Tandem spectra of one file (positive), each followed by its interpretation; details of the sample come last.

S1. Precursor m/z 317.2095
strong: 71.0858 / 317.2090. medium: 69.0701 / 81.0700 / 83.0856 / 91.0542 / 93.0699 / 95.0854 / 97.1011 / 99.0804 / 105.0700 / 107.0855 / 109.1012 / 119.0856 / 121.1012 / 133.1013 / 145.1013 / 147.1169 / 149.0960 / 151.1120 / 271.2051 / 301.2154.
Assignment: Ion C18H30NaO3+, likely [M+Na]+ of C18H30O3; structure open. Estimated probability 0.76. Retention 5.3 min.
Peak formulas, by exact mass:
- 317.2090 = C18H30NaO3+ precursor
- 271.2051 = C17H28NaO+ (loss of CH2O2)
- 151.1120 = C10H15O+
- 149.0960 = C10H13O+
- 147.1169 = C11H15+
- 145.1013 = C11H13+
- 133.1013 = C10H13+
- 121.1012 = C9H13+
- 119.0856 = C9H11+
- 109.1012 = C8H13+
- 107.0855 = C8H11+
- 105.0700 = C8H9+
- 99.0804 = C6H11O+
- 97.1011 = C7H13+
- 95.0854 = C7H11+
- 93.0699 = C7H9+
- 91.0542 = C7H7+
- 83.0856 = C6H11+
- 81.0700 = C6H9+
- 71.0858 = C5H11+
- 69.0701 = C5H9+

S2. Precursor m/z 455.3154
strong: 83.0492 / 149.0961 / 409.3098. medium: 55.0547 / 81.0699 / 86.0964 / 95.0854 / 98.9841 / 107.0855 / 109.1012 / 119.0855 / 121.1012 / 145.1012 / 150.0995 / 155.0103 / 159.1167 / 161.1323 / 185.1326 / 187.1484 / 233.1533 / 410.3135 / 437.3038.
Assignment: Mass differences fit H2O to 437.3038, CH2O2 to 409.3098. By mass alone: 161.1323 C12H17+, 159.1167 C12H15+, 145.1012 C11H13+, 121.1012 C9H13+, 119.0855 C9H11+, 109.1012 C8H13+, 107.0855 C8H11+, 95.0854 C7H11+, 86.0964 C5H12N+, 81.0699 C6H9+, 55.0547 C4H7+. Possible markers: 86.0964 (leucine or isoleucine immonium). Retention 5.3 min.

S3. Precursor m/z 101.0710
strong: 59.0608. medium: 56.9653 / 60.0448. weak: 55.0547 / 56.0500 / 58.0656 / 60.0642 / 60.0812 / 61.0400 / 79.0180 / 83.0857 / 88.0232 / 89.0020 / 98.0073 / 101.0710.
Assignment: Ion C4H9N2O+, likely [M+H]+ of C4H8N2O; structure open. Estimated probability 0.79. Retention 5.6 min.
Candidates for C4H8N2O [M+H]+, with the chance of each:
- N-(1-aminoethenyl)acetamide, C=C(N)NC(C)=O 19%
- N-(methyliminomethyl)acetamide, CN=CNC(C)=O 7%
- none of these 74%
Peak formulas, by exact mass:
- 101.0710 = C4H9N2O+ precursor
- 60.0448 = C2H6NO+ (loss of C2H3N)
- 59.0608 = C2H7N2+ (loss of C2H2O)
- 56.0500 = C3H6N+ (loss of CH3NO)

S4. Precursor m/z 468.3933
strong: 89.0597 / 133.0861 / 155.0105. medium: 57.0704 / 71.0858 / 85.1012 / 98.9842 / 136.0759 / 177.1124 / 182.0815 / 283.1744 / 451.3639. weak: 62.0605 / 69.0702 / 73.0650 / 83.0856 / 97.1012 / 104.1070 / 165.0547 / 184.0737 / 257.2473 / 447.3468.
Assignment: [M+NH4]+ of C24H50O7; a weak lead is Hexaethylene glycol monododecyl ether, CCCCCCCCCCCCOCCOCCOCCOCCOCCOCCO or something close to it. Class: Organooxygen compounds. Estimated probability 0.58. Retention 5.5 min.
Candidates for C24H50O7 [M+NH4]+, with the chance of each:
- Hexaethylene glycol monododecyl ether, CCCCCCCCCCCCOCCOCCOCCOCCOCCOCCO 58%
- none of these 42%
Peak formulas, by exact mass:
- 451.3639 = C24H51O7+ (loss of NH3)
- 283.1744 = C12H27O7+
- 257.2473 = C16H33O2+
- 97.1012 = C7H13+
- 85.1012 = C6H13+
- 83.0856 = C6H11+
- 73.0650 = C4H9O+
- 71.0858 = C5H11+
- 69.0702 = C5H9+
- 57.0704 = C4H9+

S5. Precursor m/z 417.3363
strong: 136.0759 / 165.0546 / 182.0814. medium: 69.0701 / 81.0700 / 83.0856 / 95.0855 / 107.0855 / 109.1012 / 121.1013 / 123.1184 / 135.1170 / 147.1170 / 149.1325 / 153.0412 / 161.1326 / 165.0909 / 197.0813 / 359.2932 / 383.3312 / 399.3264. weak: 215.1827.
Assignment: Ion formula C27H45O3+; adduct and structure open. Class: Steroids and steroid derivatives. Estimated probability 0.97. Retention 5.4 min.
Candidates, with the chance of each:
- Calcitriol, C=C1C(=CC=C2CCCC3(C)C2CCC3C(C)CCCC(C)(C)O)CC(O)CC1O as [M+H]+ 7%
- 3-hydroxy-5-cholestenoic acid, CC(CCCC(C)C1CCC2C3CC=C4CC(O)CCC4(C)C3CCC12C)C(=O)O as [M+H]+ 6%
- CC(CCC(O)C(C)C(=O)O)C1CCC2C3CCC4CC(O)CCC4(C)C3CCC12C as [M+H-H2O]+ 3%
- none of these 84%
Peak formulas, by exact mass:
- 399.3264 = C27H43O2+ (loss of H2O)
- 359.2932 = C24H39O2+ (loss of C3H6O)
- 165.0909 = C10H13O2+
- 165.0546 = C9H9O3+
- 161.1326 = C12H17+
- 149.1325 = C11H17+
- 147.1170 = C11H15+
- 135.1170 = C10H15+
- 121.1013 = C9H13+
- 109.1012 = C8H13+
- 107.0855 = C8H11+
- 95.0855 = C7H11+
- 83.0856 = C6H11+
- 81.0700 = C6H9+
- 69.0701 = C5H9+

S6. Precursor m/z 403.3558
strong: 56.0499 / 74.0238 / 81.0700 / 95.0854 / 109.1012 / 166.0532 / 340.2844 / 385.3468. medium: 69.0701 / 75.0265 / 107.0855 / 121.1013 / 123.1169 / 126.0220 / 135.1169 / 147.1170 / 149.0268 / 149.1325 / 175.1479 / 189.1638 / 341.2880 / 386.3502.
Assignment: Ion formula C27H47O2+; adduct and structure open. Class: Steroids and steroid derivatives. Estimated probability 0.99. Retention 5.4 min.
Candidates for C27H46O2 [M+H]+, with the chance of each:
- 26-hydroxycholesterol, CC(CO)CCCC(C)C1CCC2C3CC=C4CC(O)CCC4(C)C3CCC12C 32%
- cholest-5-ene-3beta,24-diol, CC(C)C(O)CCC(C)C1CCC2C3CC=C4CC(O)CCC4(C)C3CCC12C 8%
- 25-Hydroxycholesterol, CC(CCCC(C)(C)O)C1CCC2C3CC=C4CC(O)CCC4(C)C3CCC12C 7%
- CCCC(O)C(C)C1CCC2C3CC=C4CC(O)(CC)CCC4(C)C3CCC12C 7%
- CC(CCC(C)(C)O)C1CCC2C3CC=C4CC(C)(O)CCC4(C)C3CCC12C 6%
- none of these 40%
Peak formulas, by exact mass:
- 385.3468 = C27H45O+ (loss of H2O)
- 189.1638 = C14H21+
- 175.1479 = C13H19+
- 149.1325 = C11H17+
- 147.1170 = C11H15+
- 135.1169 = C10H15+
- 123.1169 = C9H15+
- 121.1013 = C9H13+
- 109.1012 = C8H13+
- 107.0855 = C8H11+
- 95.0854 = C7H11+
- 81.0700 = C6H9+
- 69.0701 = C5H9+

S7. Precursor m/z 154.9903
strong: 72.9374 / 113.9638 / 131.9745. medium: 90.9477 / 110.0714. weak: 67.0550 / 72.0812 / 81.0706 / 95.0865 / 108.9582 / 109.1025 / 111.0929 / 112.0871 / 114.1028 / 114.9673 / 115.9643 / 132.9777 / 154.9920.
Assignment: Reads as inorganic or metal-containing ion. Estimated probability 0.80. Retention 5.5 min.

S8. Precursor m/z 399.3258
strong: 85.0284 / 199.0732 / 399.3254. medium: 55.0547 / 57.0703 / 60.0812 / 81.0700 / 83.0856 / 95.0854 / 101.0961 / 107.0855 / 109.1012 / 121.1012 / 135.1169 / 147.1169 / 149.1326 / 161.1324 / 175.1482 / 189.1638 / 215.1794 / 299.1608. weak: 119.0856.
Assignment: Best ion formula, uncertain: C27H43O2+. Estimated probability 0.69. Retention 5.3 min.
Candidates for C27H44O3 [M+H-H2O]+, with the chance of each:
- 3-hydroxy-5-cholestenoic acid, CC(CCCC(C)C1CCC2C3CC=C4CC(O)CCC4(C)C3CCC12C)C(=O)O 17%
- none of these 83%
Peak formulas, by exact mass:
- 399.3254 = C27H43O2+ precursor
- 215.1794 = C16H23+
- 189.1638 = C14H21+
- 175.1482 = C13H19+
- 161.1324 = C12H17+
- 149.1326 = C11H17+
- 147.1169 = C11H15+
- 135.1169 = C10H15+
- 121.1012 = C9H13+
- 119.0856 = C9H11+
- 109.1012 = C8H13+
- 107.0855 = C8H11+
- 101.0961 = C6H13O+
- 95.0854 = C7H11+
- 85.0284 = C4H5O2+
- 83.0856 = C6H11+
- 81.0700 = C6H9+
- 57.0703 = C4H9+
- 55.0547 = C4H7+

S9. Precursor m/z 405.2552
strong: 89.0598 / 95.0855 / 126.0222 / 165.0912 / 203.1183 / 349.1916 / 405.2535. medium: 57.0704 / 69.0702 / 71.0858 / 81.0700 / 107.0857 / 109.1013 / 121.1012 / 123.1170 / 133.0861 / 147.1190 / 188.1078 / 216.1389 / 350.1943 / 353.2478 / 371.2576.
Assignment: Ion C26H33N2O2+, likely [M+H]+ of C26H32N2O2; structure open. A better scan would help confirm this. Estimated probability 0.73. Retention 5.6 min.
Peak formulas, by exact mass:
- 405.2535 = C26H33N2O2+ precursor
- 349.1916 = C22H25N2O2+ (loss of C4H8)
- 216.1389 = C14H18NO+
- 203.1183 = C12H15N2O+
- 188.1078 = C12H14NO+
- 165.0912 = C10H13O2+
- 123.1170 = C9H15+
- 121.1012 = C9H13+
- 109.1013 = C8H13+
- 107.0857 = C8H11+
- 95.0855 = C7H11+
- 81.0700 = C6H9+
- 71.0858 = C5H11+
- 69.0702 = C5H9+
- 57.0704 = C4H9+

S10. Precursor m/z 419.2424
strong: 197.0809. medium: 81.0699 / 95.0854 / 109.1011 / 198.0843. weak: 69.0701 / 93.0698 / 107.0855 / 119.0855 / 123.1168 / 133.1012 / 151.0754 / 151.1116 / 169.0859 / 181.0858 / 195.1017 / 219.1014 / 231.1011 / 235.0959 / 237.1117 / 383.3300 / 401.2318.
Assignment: Ion C24H35O6+, likely [M+H]+ of C24H34O6; structure open. Class: Prenol lipids. Estimated probability 0.84. Retention 5.4 min.
Candidates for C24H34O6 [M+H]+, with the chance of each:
- COC1=C(OC)C(=O)C(CC=C(C)CCC=C(C)CCCC(C)C(=O)O)=C(C)C1=O (in silico) 11%
- none of these 89%
Peak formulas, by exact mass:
- 401.2318 = C24H33O5+ (loss of H2O)
- 237.1117 = C13H17O4+
- 235.0959 = C13H15O4+
- 231.1011 = C14H15O3+
- 219.1014 = C13H15O3+
- 197.0809 = C10H13O4+
- 195.1017 = C11H15O3+
- 181.0858 = C10H13O3+
- 169.0859 = C9H13O3+
- 151.1116 = C10H15O+
- 151.0754 = C9H11O2+
- 133.1012 = C10H13+
- 123.1168 = C9H15+
- 119.0855 = C9H11+
- 109.1011 = C8H13+
- 107.0855 = C8H11+
- 95.0854 = C7H11+
- 93.0698 = C7H9+
- 81.0699 = C6H9+
- 69.0701 = C5H9+

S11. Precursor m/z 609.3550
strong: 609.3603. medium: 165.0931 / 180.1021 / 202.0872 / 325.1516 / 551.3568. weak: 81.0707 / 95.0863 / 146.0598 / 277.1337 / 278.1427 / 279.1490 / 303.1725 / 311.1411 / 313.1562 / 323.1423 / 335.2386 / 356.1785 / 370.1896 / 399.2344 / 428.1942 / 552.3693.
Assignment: Best ion formula, uncertain: C31H54NaO10+. This ion alone may not settle the call. Retention 5.4 min.

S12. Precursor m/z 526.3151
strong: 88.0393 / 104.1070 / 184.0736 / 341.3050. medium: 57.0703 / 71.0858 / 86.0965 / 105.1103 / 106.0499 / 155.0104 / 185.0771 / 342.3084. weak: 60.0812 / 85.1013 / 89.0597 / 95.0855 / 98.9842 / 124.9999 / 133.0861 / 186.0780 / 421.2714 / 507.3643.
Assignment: A weak lead: LPS 18:0, C24H48NO9P, [M+H]+. Estimated probability 0.66. Retention 5.5 min.
Peak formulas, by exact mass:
- 421.2714 = C21H42O6P+
- 341.3050 = C21H41O3+
- 184.0736 = C5H15NO4P+
- 155.0104 = C3H8O5P+
- 133.0861 = C6H13O3+
- 124.9999 = C2H6O4P+
- 106.0499 = C3H8NO3+
- 104.1070 = C5H14NO+
- 98.9842 = H4O4P+
- 95.0855 = C7H11+
- 89.0597 = C4H9O2+
- 88.0393 = C3H6NO2+
- 86.0965 = C5H12N+
- 85.1013 = C6H13+
- 71.0858 = C5H11+
- 60.0812 = C3H10N+
- 57.0703 = C4H9+

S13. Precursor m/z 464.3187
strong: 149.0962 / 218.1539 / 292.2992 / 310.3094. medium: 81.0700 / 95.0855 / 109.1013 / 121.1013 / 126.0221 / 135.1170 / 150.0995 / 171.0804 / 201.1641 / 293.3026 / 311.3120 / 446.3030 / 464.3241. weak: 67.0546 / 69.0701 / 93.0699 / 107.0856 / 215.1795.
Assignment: By mass alone: 135.1170 C10H15+, 121.1013 C9H13+, 109.1013 C8H13+, 107.0856 C8H11+, 95.0855 C7H11+, 93.0699 C7H9+, 81.0700 C6H9+, 69.0701 C5H9+, 67.0546 C5H7+. Retention 5.3 min.

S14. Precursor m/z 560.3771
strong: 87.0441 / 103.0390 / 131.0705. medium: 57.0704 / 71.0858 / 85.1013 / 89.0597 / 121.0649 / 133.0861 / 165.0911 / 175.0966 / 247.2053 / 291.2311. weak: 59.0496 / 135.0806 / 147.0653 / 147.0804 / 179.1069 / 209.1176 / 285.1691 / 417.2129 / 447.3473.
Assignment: [M+NH4]+ of C29H50O9; a weak lead is CCCCCCCCCc1ccc(OCCOCCOCCOCCOCCOCCOCC(=O)O)cc1 or something close to it. Estimated probability 0.52. Retention 5.4 min.
Candidates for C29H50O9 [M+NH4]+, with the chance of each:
- CCCCCCCCCc1ccc(OCCOCCOCCOCCOCCOCCOCC(=O)O)cc1 36%
- CCC(C)CCC(CC)c1ccc(OCCOCCOCCOCCOCCOCCOCC(=O)O)cc1 8%
- none of these 56%
Peak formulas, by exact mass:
- 447.3473 = C28H47O4+
- 417.2129 = C20H33O9+
- 291.2311 = C19H31O2+
- 285.1691 = C15H25O5+
- 247.2053 = C17H27O+
- 209.1176 = C12H17O3+
- 179.1069 = C11H15O2+
- 175.0966 = C8H15O4+
- 165.0911 = C10H13O2+
- 147.0804 = C10H11O+
- 147.0653 = C6H11O4+
- 135.0806 = C9H11O+
- 133.0861 = C6H13O3+
- 131.0705 = C6H11O3+
- 121.0649 = C8H9O+
- 103.0390 = C4H7O3+
- 89.0597 = C4H9O2+
- 87.0441 = C4H7O2+
- 85.1013 = C6H13+
- 71.0858 = C5H11+
- 59.0496 = C3H7O+
- 57.0704 = C4H9+

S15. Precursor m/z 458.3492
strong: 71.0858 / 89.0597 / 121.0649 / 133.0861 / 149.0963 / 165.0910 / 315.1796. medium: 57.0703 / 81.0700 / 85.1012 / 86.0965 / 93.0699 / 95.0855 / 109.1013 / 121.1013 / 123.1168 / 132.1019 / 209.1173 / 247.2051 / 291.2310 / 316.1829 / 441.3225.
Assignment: [M+NH4]+ of C25H44O6; a weak lead is CCCCCCCCCc1ccc(OCCOCCOCCOCCOCCO)cc1 or something close to it. Class: Benzene and substituted derivatives. Estimated probability 0.51. Retention 5.5 min.
Candidates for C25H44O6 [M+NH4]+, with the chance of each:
- CCCCCCC(C)(C)c1ccc(OCCOCCOCCOCCOCCO)cc1 28%
- CCCCCCCCCc1ccc(OCCOCCOCCOCCOCCO)cc1 14%
- none of these 58%
Peak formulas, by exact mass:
- 441.3225 = C25H45O6+ (loss of NH3)
- 315.1796 = C16H27O6+
- 247.2051 = C17H27O+
- 209.1173 = C12H17O3+
- 165.0910 = C10H13O2+
- 149.0963 = C10H13O+
- 123.1168 = C9H15+
- 121.1013 = C9H13+
- 121.0649 = C8H9O+
- 109.1013 = C8H13+
- 95.0855 = C7H11+
- 93.0699 = C7H9+
- 85.1012 = C6H13+
- 81.0700 = C6H9+
- 71.0858 = C5H11+
- 57.0703 = C4H9+

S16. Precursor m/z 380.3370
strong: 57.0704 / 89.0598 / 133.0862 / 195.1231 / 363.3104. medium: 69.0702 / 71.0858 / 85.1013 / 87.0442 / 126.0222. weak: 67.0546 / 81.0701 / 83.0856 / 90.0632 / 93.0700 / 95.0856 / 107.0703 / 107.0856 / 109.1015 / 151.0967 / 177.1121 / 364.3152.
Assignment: [M+NH4]+ of C20H42O5; probably 3,6,9,12-Tetraoxatetracosan-1-ol, CCCCCCCCCCCCOCCOCCOCCOCCO or a near isomer. Class: Organooxygen compounds. Estimated probability 0.73. Retention 5.6 min.
Candidates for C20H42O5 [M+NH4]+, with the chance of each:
- 3,6,9,12-Tetraoxatetracosan-1-ol, CCCCCCCCCCCCOCCOCCOCCOCCO 73%
- 2-[2-[2-[2-(3-methylundecoxy)ethoxy]ethoxy]ethoxy]ethanol, CCCCCCCCC(C)CCOCCOCCOCCOCCO 3%
- none of these 24%
Peak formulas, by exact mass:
- 363.3104 = C20H43O5+ (loss of NH3)
- 195.1231 = C8H19O5+
- 151.0967 = C6H15O4+
- 109.1015 = C8H13+
- 107.0856 = C8H11+
- 107.0703 = C4H11O3+
- 95.0856 = C7H11+
- 93.0700 = C7H9+
- 87.0442 = C4H7O2+
- 85.1013 = C6H13+
- 83.0856 = C6H11+
- 81.0701 = C6H9+
- 71.0858 = C5H11+
- 69.0702 = C5H9+
- 67.0546 = C5H7+
- 57.0704 = C4H9+

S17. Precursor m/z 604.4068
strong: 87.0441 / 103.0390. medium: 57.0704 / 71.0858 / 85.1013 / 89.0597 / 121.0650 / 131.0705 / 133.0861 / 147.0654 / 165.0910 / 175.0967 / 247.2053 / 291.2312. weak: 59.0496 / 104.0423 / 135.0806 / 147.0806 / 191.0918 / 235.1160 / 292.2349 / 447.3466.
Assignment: [M+NH4]+ of C31H54O10; a weak lead is CCCCCCCCCc1ccc(OCCOCCOCCOCCOCCOCCOCCOCC(=O)O)cc1 or something close to it. Class: Phenol ethers. Estimated probability 0.52. Retention 5.4 min.
Candidates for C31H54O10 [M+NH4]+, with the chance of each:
- CCCCCCCCCc1ccc(OCCOCCOCCOCCOCCOCCOCCOCC(=O)O)cc1 39%
- CCC(C)CCC(CC)c1ccc(OCCOCCOCCOCCOCCOCCOCCOCC(=O)O)cc1 5%
- CCCCCCC(C)(C)c1ccc(OCCOCCOCCOCCOCCOCCOCCOCC(=O)O)cc1 (in silico) 3%
- none of these 53%
Peak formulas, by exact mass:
- 447.3466 = C28H47O4+
- 291.2312 = C19H31O2+
- 247.2053 = C17H27O+
- 235.1160 = C10H19O6+
- 175.0967 = C8H15O4+
- 165.0910 = C10H13O2+
- 147.0806 = C10H11O+
- 147.0654 = C6H11O4+
- 135.0806 = C9H11O+
- 133.0861 = C6H13O3+
- 131.0705 = C6H11O3+
- 121.0650 = C8H9O+
- 103.0390 = C4H7O3+
- 89.0597 = C4H9O2+
- 87.0441 = C4H7O2+
- 85.1013 = C6H13+
- 71.0858 = C5H11+
- 59.0496 = C3H7O+
- 57.0704 = C4H9+

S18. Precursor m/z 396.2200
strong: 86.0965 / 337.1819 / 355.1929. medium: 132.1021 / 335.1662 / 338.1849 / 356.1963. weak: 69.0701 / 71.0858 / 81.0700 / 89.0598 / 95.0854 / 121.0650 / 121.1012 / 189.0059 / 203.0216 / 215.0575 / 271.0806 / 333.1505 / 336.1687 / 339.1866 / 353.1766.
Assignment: Tentative formulas, best first: C21H34NO4S+ (score 0.70, explains 80%). If right, neutral C21H33NO4S, [M+H]+. Assuming C21H34NO4S+: fragment formulas: 355.1929 C19H31O4S+, 353.1766 C19H29O4S+, 337.1819 C19H29O3S+, 335.1662 C19H27O3S+, 333.1505 C19H25O3S+, 132.1021 C6H14NO2+, 86.0965 C5H12N+. Retention 5.5 min.

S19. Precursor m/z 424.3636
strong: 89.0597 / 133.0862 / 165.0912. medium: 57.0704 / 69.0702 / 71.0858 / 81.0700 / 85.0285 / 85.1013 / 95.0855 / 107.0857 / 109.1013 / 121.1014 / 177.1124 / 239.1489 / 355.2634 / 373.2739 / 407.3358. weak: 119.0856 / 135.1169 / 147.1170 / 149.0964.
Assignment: [M+NH4]+ of C22H46O6; a weak lead is Laureth-5, CCCCCCCCCCCCOCCOCCOCCOCCOCCO or something close to it. Estimated probability 0.51. Retention 5.6 min.
Candidates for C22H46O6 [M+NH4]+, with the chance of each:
- Laureth-5, CCCCCCCCCCCCOCCOCCOCCOCCOCCO 51%
- none of these 49%
Peak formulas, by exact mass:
- 407.3358 = C22H47O6+ (loss of NH3)
- 239.1489 = C10H23O6+
- 165.0912 = C10H13O2+
- 149.0964 = C10H13O+
- 147.1170 = C11H15+
- 135.1169 = C10H15+
- 121.1014 = C9H13+
- 119.0856 = C9H11+
- 109.1013 = C8H13+
- 107.0857 = C8H11+
- 95.0855 = C7H11+
- 85.1013 = C6H13+
- 85.0285 = C4H5O2+
- 81.0700 = C6H9+
- 71.0858 = C5H11+
- 69.0702 = C5H9+
- 57.0704 = C4H9+

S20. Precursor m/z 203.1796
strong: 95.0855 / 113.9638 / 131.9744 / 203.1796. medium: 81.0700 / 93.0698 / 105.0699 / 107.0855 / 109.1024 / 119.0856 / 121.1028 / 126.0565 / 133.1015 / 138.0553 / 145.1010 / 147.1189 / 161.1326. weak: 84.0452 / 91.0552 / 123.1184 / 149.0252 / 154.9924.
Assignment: Ion formula C15H23+; adduct and structure open. Retention 5.4 min.

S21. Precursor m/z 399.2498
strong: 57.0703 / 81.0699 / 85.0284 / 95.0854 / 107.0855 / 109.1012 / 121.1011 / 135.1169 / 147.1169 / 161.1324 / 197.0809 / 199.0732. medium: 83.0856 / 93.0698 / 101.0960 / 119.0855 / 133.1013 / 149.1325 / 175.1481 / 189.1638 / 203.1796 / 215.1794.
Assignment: Likely Tri(butoxyethyl)phosphate, CCCCOCCOP(=O)(OCCOCCCC)OCCOCCCC (C18H39O7P, [M+H]+). Estimated probability 0.83. Retention 5.3 min.
Candidates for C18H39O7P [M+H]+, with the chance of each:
- Tri(butoxyethyl)phosphate, CCCCOCCOP(=O)(OCCOCCCC)OCCOCCCC 83%
- none of these 17%
Peak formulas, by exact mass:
- 215.1794 = C16H23+
- 203.1796 = C15H23+
- 199.0732 = C6H16O5P+
- 197.0809 = C10H13O4+
- 189.1638 = C14H21+
- 175.1481 = C13H19+
- 161.1324 = C12H17+
- 149.1325 = C11H17+
- 147.1169 = C11H15+
- 135.1169 = C10H15+
- 133.1013 = C10H13+
- 121.1011 = C9H13+
- 119.0855 = C9H11+
- 109.1012 = C8H13+
- 107.0855 = C8H11+
- 101.0960 = C6H13O+ (piece *CCOCCCC)
- 95.0854 = C7H11+
- 93.0698 = C7H9+
- 85.0284 = C4H5O2+
- 83.0856 = C6H11+
- 81.0699 = C6H9+
- 57.0703 = C4H9+ (piece *CCCC)

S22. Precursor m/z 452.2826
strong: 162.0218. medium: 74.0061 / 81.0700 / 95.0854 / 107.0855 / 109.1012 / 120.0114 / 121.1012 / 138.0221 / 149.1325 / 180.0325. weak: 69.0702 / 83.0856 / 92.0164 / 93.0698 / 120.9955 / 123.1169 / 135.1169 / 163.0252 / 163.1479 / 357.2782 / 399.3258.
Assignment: Tentatively CC(=O)NC(CS(=O)CC=C(C)CCC=C(C)CCC=C(C)CCC=C(C)C)C(=O)O (C25H41NO4S, [M+H]+). Estimated probability 0.52. Retention 5.4 min.
Candidates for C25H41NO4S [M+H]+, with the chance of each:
- CC(=O)NC(CS(=O)CC=C(C)CCC=C(C)CCC=C(C)CCC=C(C)C)C(=O)O 52%
- none of these 48%
Peak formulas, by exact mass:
- 357.2782 = C24H37O2+ (loss of CH5NO2S)
- 180.0325 = C5H10NO4S+
- 163.1479 = C12H19+
- 162.0218 = C5H8NO3S+
- 149.1325 = C11H17+
- 138.0221 = C3H8NO3S+
- 135.1169 = C10H15+
- 123.1169 = C9H15+
- 121.1012 = C9H13+
- 120.9955 = C3H5O3S+
- 120.0114 = C3H6NO2S+
- 109.1012 = C8H13+
- 107.0855 = C8H11+
- 95.0854 = C7H11+
- 93.0698 = C7H9+
- 92.0164 = C2H6NOS+
- 83.0856 = C6H11+
- 81.0700 = C6H9+
- 74.0061 = C2H4NS+
- 69.0702 = C5H9+

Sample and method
Organism: Mus musculus
Mass spectrometer: Q-Exactive
Preparation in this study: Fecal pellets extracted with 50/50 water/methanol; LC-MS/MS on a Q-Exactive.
Cage: 4
Material: feces
Time: collection 5
Dose: 8 weeks
Setting: On counter
Latitude and longitude as deposited: 32.84 N, 117.26 W
Treatment: room air control
Medium: high-fat diet
Genotype: LDLR knockout
Extract: 50/50 water/methanol
Dataset: Mouse Fecal Metabolites
Keywords: Mouse, Fecal, Feces
